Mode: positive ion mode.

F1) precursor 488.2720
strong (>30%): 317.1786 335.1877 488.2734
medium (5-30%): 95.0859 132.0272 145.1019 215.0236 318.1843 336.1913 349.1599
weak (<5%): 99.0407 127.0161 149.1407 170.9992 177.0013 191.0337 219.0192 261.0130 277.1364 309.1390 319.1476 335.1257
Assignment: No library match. No confident formula. Fragments with one fitting formula: 149.1407 C5H17N4O+, 145.1019 C11H13+, 95.0859 C7H11+. It comes off at 11.2 min.

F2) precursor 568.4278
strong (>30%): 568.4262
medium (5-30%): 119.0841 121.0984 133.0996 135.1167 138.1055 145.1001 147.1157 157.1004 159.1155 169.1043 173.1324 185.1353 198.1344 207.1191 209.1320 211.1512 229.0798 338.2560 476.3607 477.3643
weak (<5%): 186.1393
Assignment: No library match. No confident formula. Precursor loses C3H9NO2 to 477.3643. Fragments with one fitting formula: 173.1324 C13H17+, 135.1167 C10H15+. It comes off at 11.4 min.

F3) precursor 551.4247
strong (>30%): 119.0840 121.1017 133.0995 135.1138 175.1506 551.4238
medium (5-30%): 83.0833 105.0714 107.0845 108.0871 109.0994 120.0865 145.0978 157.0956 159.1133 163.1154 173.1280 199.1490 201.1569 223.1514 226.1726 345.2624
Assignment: The ion is C40H55O+. This scan alone may not settle the call. Some main peaks are unassigned, so the spectrum may be mixed. It comes off at 11.4 min.

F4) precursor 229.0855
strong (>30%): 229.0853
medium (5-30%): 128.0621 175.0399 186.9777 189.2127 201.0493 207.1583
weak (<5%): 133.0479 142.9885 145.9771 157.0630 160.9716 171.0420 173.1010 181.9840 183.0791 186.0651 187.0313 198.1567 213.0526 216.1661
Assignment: The ion is C14H13O3+. It comes off at 11.4 min.

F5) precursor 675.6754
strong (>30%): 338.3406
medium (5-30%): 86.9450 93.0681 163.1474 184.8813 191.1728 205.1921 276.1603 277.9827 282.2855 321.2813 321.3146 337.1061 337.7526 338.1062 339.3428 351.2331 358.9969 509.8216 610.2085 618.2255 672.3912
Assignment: A weak lead: FA 22:1 amide, C22H43NO, [2M+H]+. Another ion of the same compound would help confirm this. It comes off at 11.4 min.
Peak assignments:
338.3406 = C22H44NO+
321.3146 = C22H41O+
205.1921 = C10H25N2O2+
163.1474 = C12H19+

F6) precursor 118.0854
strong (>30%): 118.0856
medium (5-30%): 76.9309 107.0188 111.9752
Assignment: Ion formula probably C5H12NO2+. It comes off at 11.5 min.

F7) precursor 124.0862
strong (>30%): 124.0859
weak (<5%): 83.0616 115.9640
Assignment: The ion is C6H10N3+. This scan alone may not settle the call. It comes off at 11.5 min.
Peak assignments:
124.0859 = precursor
83.0616 = C4H7N2+ (loss of C2H3N)

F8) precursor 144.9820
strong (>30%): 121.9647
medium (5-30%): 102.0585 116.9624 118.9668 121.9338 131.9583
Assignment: Likely inorganic or metal-containing ion. It comes off at 11.6 min.

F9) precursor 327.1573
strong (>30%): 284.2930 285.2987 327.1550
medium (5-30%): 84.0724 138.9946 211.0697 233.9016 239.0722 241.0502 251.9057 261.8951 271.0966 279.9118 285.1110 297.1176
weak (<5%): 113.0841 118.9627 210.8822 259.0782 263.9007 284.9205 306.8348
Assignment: Ion formula probably C20H23O4+. Some main peaks are unassigned, so the spectrum may be mixed. It comes off at 11.6 min.

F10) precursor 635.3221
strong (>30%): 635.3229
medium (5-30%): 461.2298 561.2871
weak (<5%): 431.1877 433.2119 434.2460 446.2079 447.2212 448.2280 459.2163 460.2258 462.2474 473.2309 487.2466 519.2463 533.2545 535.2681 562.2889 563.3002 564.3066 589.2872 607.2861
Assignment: Ion formula probably C35H48NaO9+. This scan alone may not settle the call. It comes off at 11.6 min.
Peak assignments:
635.3229 = precursor
607.2861 = C33H44NaO9+ (loss of C2H4)
561.2871 = C34H41O7+ (loss of CH7NaO2)
487.2466 = C29H36NaO5+
473.2309 = C28H34NaO5+
459.2163 = C27H32NaO5+

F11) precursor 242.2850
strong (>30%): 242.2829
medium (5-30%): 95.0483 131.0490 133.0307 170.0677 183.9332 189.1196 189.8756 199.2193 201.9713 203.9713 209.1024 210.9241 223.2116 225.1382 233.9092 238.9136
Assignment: Ion formula probably C16H36N+. This scan alone may not settle the call. Some main peaks are unassigned, so the spectrum may be mixed. It comes off at 11.6 min.

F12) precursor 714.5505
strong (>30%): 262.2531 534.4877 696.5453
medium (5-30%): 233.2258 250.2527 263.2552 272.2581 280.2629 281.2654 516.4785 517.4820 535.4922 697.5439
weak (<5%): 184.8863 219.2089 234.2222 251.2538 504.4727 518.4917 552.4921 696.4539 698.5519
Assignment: A weak lead: HexCer 34:2;O3, C40H75NO9, [M+H]+. It comes off at 11.7 min.
Peak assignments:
696.5453 = C40H74NO8+ (loss of H2O)
534.4877 = C34H64NO3+
518.4917 = C34H64NO2+
517.4820 = C31H65O5+
516.4785 = C34H62NO2+
280.2629 = C18H34NO+
272.2581 = C16H34NO2+
262.2531 = C18H32N+
250.2527 = C17H32N+
233.2258 = C17H29+

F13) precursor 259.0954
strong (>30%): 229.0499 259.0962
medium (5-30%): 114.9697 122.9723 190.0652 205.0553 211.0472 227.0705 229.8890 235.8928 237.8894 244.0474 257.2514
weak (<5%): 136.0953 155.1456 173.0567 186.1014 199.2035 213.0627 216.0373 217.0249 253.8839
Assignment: The ion is C15H15O4+. This scan alone may not settle the call. It comes off at 11.8 min.

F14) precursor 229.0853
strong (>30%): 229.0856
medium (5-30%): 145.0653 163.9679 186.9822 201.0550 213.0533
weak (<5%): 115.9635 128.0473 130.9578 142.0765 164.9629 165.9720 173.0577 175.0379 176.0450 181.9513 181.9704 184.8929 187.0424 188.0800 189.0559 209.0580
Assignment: Ion formula probably C14H13O3+. It comes off at 11.9 min.

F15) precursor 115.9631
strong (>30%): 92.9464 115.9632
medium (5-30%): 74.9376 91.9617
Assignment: Likely inorganic or metal-containing ion. It comes off at 12.0 min.

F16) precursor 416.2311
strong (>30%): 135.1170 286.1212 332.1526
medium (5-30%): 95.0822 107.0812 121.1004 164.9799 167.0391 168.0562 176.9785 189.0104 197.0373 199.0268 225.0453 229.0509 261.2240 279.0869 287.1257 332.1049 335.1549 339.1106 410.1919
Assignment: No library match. No confident formula. Fragments with one fitting formula: 135.1170 C10H15+. It comes off at 12.1 min.

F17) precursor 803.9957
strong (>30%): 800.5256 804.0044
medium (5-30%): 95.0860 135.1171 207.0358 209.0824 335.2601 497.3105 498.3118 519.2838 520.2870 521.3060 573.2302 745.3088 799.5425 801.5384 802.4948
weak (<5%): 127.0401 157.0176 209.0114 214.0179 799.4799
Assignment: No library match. No confident formula. Fragments with one fitting formula: 135.1171 C10H15+, 95.0860 C7H11+. It comes off at 12.1 min.

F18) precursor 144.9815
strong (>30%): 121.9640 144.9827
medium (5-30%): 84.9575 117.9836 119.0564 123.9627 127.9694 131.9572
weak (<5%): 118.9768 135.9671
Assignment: Likely inorganic or metal-containing ion. It comes off at 12.2 min.

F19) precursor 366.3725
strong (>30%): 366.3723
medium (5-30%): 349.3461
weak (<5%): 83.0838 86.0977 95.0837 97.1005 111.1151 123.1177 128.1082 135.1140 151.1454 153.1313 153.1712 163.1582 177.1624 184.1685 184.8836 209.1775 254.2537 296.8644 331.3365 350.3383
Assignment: A weak lead: FA 24:1 amide, C24H47NO, [M+H]+. It comes off at 12.3 min.

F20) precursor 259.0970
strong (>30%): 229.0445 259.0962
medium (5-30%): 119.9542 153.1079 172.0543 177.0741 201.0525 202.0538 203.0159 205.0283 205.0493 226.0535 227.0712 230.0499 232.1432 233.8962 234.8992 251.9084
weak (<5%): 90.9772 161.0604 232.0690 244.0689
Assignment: Ion formula probably C15H15O4+. It comes off at 12.3 min.

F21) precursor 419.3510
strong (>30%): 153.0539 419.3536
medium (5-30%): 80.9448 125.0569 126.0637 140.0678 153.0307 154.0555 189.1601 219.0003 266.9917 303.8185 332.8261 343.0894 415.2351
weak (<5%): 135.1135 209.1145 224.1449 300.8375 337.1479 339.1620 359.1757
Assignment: Ion formula probably C27H47O3+. It comes off at 12.3 min.
Peak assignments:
419.3536 = precursor
153.0539 = C8H9O3+

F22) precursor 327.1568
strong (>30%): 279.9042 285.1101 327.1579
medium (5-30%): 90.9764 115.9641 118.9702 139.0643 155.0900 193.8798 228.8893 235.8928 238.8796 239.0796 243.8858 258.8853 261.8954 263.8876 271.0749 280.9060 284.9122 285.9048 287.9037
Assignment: Ion formula probably C20H23O4+. This scan alone may not settle the call. Some main peaks are unassigned, so the spectrum may be mixed. It comes off at 12.4 min.

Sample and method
Organism: Citrus sinensis
Acquired on: maXis 4G
Preparation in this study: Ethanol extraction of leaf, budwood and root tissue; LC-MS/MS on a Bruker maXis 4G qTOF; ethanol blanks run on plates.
Material: Leaf
Disease rating: 3
Extract: ethanol
Strain: Valencia scion
Setting: orchard grove
Genotype: rootstock Swingle
Project: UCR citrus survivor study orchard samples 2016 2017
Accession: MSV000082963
